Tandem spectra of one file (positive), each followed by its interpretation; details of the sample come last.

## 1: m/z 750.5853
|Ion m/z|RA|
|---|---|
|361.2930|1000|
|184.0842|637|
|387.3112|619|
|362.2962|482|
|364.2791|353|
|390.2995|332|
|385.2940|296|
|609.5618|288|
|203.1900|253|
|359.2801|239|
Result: Mass differences fit C2H8NO4P to 609.5618. RT = 799 s

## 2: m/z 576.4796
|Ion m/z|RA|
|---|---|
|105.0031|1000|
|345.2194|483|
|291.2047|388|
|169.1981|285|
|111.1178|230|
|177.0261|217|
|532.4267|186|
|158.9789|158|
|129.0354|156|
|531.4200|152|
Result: Mass differences fit C2H7N to 531.4200. RT = 803 s

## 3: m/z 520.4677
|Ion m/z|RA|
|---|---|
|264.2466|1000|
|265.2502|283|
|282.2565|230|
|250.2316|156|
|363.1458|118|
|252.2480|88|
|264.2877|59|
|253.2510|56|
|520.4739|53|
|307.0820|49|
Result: Ion formula probably C33H62NO3+. Another ion of the same compound would help confirm this. RT = 816 s

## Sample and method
Species: Homo sapiens
Acquired on: maXis
Preparation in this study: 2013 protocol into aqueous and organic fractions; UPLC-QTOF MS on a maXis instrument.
This injection: material: gastrointestinal mucosal biopsy or stool; method: aqueous extract, maXis
Title: Human dataset
